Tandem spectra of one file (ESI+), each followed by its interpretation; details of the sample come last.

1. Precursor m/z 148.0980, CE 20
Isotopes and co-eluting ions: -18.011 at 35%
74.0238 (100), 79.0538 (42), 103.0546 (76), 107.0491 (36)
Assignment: Ion formula C6H14NO3+; adduct and structure open. This scan alone may not settle the call. Retention 545 s.

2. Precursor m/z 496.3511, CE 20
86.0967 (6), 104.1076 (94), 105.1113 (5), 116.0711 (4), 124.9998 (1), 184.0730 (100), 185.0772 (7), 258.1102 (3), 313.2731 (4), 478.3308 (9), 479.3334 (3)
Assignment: Fragments with one fitting formula: 104.1076 C5H14NO+, 86.0967 C5H12N+. Retention 540 s.

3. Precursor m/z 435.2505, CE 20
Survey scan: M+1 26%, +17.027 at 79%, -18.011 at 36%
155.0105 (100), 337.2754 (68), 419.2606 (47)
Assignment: Likely the lipid LPA 18:2 (C21H39O7P, [M+H]+). Retention 504 s.
Peak formulas, by exact mass: m/z 155.0105 C3H8O5P+; m/z 337.2754 C21H37O3+ loss of H3PO4

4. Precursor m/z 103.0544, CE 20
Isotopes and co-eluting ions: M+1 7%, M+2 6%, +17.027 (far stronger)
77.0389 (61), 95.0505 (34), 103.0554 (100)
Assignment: Ion formula C8H7+; adduct and structure open. Retention 534 s.
Peak formulas, by exact mass: m/z 77.0389 C6H5+ loss of C2H2; m/z 103.0554 C8H7+ precursor

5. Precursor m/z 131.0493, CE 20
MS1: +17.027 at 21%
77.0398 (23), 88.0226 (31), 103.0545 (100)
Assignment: Tentatively Cinnamic acid, O=C(O)C=Cc1ccccc1 (C9H8O2, [M+H-H2O]+). Retention 531 s.
Structure candidates for C9H8O2 [M+H-H2O]+, most likely first: Cinnamic acid, O=C(O)C=Cc1ccccc1, p=64%; something else, p=36%
Peak formulas, by exact mass: m/z 77.0398 C6H5+ loss of C3H2O; m/z 103.0545 C8H7+ loss of CO

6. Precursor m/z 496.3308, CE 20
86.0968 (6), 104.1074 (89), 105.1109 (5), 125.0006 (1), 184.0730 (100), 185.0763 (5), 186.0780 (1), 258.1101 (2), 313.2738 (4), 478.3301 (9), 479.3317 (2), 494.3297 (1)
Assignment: Fragments with one fitting formula: 104.1074 C5H14NO+, 86.0968 C5H12N+. Retention 499 s.

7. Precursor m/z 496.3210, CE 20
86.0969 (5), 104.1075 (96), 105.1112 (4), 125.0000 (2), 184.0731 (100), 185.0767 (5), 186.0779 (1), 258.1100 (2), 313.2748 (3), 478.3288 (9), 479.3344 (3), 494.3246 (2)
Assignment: Candidate ion formulas, none certain: C26H46N3O4S+ (79% of fragment height). Fragments with one fitting formula: 104.1075 C5H14NO+, 86.0969 C5H12N+. Retention 503 s.

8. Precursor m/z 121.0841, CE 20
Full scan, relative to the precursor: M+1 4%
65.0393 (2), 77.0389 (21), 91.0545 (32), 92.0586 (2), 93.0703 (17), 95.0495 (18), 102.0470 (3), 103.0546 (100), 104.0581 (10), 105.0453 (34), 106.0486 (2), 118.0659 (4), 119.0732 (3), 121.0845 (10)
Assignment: Ion formula C8H10N+; adduct and structure open. What was isolated is the M+1 isotope of that ion. Retention 540 s.

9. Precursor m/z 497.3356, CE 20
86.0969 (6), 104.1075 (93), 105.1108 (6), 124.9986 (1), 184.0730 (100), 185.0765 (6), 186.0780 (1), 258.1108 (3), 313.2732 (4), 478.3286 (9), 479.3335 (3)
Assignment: Candidate ion formulas, none certain: C30H45N2O4+ (80% of fragment height); C23H50N2O7P+ (81% of fragment height). Fragments with one fitting formula: 104.1075 C5H14NO+, 86.0969 C5H12N+. Retention 513 s.

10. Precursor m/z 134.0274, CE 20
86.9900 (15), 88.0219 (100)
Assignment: Ion formula C4H8NO2S+; adduct and structure open. Class: Carboxylic acids and derivatives. Retention 524 s.
Structure candidates for C4H7NO2S [M+H]+, most likely first: Thiazolidine-4-carboxylic acid, O=C(O)C1CSCN1, p=11%; something else, p=89%
Peak formulas, by exact mass: m/z 86.9900 C3H3OS+ loss of CH5NO; m/z 88.0219 C3H6NS+ loss of CH2O2

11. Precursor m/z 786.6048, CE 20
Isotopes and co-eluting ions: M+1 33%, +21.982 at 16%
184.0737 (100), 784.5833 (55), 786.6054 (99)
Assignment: Best ion formula, uncertain: C44H85NO8P+. Class: Glycerophospholipids. This scan alone may not settle the call. Retention 514 s.
Peak formulas, by exact mass: m/z 184.0737 C5H15NO4P+; m/z 786.6054 C44H85NO8P+ precursor

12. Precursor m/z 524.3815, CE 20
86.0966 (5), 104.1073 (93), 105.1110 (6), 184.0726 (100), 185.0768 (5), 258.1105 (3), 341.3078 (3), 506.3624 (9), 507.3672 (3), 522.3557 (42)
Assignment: Fragments with one fitting formula: 104.1073 C5H14NO+, 86.0966 C5H12N+. Retention 507 s.

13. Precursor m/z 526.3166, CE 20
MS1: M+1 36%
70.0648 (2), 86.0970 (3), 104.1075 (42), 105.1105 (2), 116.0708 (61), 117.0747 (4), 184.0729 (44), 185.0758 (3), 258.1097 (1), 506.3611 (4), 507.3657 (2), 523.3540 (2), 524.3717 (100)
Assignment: Best ion formula, uncertain: C24H49NO9P+. This spectrum alone may not be enough to confirm it. Retention 543 s.
Peak formulas, by exact mass: m/z 104.1075 C5H14NO+; m/z 116.0708 C5H10NO2+; m/z 184.0729 C5H15NO4P+

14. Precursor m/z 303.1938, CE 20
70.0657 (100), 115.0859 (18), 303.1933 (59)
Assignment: C14H27N2O5+; most likely C14H26N2O5 as [M+H]+. No structure assigned. Class: Carboxylic acids and derivatives. This scan alone may not settle the call. Retention 513 s.
Structure candidates for C14H26N2O5 [M+H]+, most likely first: 9-[[(1S)-4-amino-1-carboxybutyl]amino]-9-oxononanoic acid, NCCCC(NC(=O)CCCCCCCC(=O)O)C(=O)O, p=47%; something else, p=53%
Peak formulas, by exact mass: m/z 70.0657 C4H8N+; m/z 115.0859 C5H11N2O+ loss of C9H16O4; m/z 303.1933 C14H27N2O5+ precursor

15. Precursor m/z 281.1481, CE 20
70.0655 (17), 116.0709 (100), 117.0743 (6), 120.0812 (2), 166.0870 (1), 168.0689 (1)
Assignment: Candidate ion formulas, none certain: C14H21N2O4+ (88% of fragment height). Fragments with one fitting formula: 116.0709 C5H10NO2+, 70.0655 C4H8N+. Retention 541 s.

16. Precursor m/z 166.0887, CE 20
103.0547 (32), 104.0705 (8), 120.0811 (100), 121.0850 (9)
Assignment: C9H12NO2+; most likely C9H11NO2 as [M+H]+. No structure assigned. Retention 525 s.
Structure candidates for C9H11NO2 [M+H]+, most likely first: Phenylalanine, NC(Cc1ccccc1)C(=O)O, p=13%; Atrolactamide, CC(O)(C(N)=O)c1ccccc1, p=5%; something else, p=82%
Peak formulas, by exact mass: m/z 103.0547 C8H7+ loss of CH5NO2; m/z 120.0811 C8H10N+ loss of CH2O2

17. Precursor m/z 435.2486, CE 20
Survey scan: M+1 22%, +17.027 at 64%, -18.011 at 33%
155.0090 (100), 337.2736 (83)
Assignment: Tentatively the lipid LPA 18:2 (C21H39O7P, [M+H]+). Retention 521 s.
Peak formulas, by exact mass: m/z 155.0090 C3H8O5P+; m/z 337.2736 C21H37O3+ loss of H3PO4

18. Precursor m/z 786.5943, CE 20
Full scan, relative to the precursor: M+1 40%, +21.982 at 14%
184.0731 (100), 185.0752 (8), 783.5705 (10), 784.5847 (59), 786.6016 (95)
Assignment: Ion formula C44H85NO8P+; adduct and structure open. Class: Glycerophospholipids. This scan alone may not settle the call. Retention 558 s.
Peak formulas, by exact mass: m/z 184.0731 C5H15NO4P+; m/z 786.6016 C44H85NO8P+ precursor

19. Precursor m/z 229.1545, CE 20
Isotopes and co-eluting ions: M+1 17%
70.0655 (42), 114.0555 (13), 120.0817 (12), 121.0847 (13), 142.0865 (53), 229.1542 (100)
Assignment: C11H21N2O3+; most likely C11H20N2O3 as [M+H]+. No structure assigned. This scan alone may not settle the call. Retention 535 s.
Peak formulas, by exact mass: m/z 70.0655 C4H8N+ loss of C7H13NO3; m/z 114.0555 C5H8NO2+ loss of C6H13NO; m/z 120.0817 C8H10N+ loss of C3H11NO3; m/z 121.0847 C5H13O3+ loss of C6H8N2; m/z 142.0865 C7H12NO2+ loss of C4H9NO; m/z 229.1542 C11H21N2O3+ precursor

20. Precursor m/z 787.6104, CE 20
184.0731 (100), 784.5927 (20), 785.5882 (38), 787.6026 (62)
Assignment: Best ion formula, uncertain: C44H85NO8P+. What was isolated is the M+1 isotope of that ion. Retention 529 s.

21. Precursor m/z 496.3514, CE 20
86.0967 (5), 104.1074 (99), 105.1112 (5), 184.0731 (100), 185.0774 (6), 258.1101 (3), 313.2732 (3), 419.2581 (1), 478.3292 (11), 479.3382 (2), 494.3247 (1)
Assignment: Candidate ion formulas, none certain: C30H46N3O3+ (69% of fragment height). Fragments with one fitting formula: 104.1074 C5H14NO+, 86.0967 C5H12N+. Retention 515 s.

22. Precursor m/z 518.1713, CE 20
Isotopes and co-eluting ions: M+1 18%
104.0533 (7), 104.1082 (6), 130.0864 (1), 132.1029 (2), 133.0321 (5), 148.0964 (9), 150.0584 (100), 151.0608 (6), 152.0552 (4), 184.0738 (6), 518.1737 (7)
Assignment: Fragments with one fitting formula: 148.0964 C6H14NO3+, 104.1082 C5H14NO+. Retention 557 s.

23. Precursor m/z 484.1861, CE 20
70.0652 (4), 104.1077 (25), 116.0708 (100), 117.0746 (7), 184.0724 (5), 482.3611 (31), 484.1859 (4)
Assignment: Fragments with one fitting formula: 116.0708 C5H10NO2+, 104.1077 C5H14NO+. Retention 553 s.

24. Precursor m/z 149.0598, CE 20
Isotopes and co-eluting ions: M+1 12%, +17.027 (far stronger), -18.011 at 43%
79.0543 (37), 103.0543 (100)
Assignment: C9H9O2+; most likely C9H8O2 as [M+H]+. No structure assigned. Retention 531 s.
Structure candidates, most likely first: 3-Isochromanone, O=C1Cc2ccccc2CO1 as [M+H]+, p=7%; Tropic acid, O=C(O)C(CO)c1ccccc1 as [M+H-H2O]+, p=4%; something else, p=89%
Peak formulas, by exact mass: m/z 79.0543 C6H7+ loss of C3H2O2; m/z 103.0543 C8H7+ loss of CH2O2

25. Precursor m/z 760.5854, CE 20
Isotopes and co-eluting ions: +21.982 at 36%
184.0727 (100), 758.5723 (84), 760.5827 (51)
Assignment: Likely the lipid PC 34:1 (C42H82NO8P, [M+H]+). Retention 511 s.
Peak formulas, by exact mass: m/z 184.0727 C5H15NO4P+; m/z 760.5827 C42H83NO8P+ precursor

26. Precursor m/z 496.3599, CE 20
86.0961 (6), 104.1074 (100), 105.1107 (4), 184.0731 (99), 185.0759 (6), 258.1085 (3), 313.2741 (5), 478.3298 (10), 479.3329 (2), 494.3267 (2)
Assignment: Fragments with one fitting formula: 104.1074 C5H14NO+, 86.0961 C5H12N+. Retention 522 s.

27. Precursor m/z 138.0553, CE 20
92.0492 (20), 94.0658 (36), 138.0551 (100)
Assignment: Ion formula C7H8NO2+; adduct and structure open. Retention 515 s.
Peak formulas, by exact mass: m/z 92.0492 C6H6N+ loss of CH2O2; m/z 94.0658 C6H8N+ loss of CO2; m/z 138.0551 C7H8NO2+ precursor

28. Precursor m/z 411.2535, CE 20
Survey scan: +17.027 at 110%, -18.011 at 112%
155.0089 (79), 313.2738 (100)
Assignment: Likely the lipid LPA 16:0 (C19H39O7P, [M+H]+). Retention 499 s.
Peak formulas, by exact mass: m/z 155.0089 C3H8O5P+; m/z 313.2738 C19H37O3+ loss of H3PO4

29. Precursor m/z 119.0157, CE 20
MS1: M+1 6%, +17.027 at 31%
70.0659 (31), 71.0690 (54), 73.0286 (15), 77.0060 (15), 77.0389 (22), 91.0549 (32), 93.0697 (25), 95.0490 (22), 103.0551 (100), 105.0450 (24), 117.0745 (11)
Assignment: Mass differences fit C2H2O to 77.0060. Fragments with one fitting formula: 73.0286 C3H5O2+. Retention 555 s.

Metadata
Source: Homo sapiens
Acquired on: Bruker Impact II QqTOF
Material: serum
Method: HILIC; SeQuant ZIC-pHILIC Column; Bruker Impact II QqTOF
Clinical group: compensated NAFLD-related cirrhosis
Sample: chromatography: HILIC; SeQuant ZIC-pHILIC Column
Title: Cirrhosis-related metabolomics study
Accession: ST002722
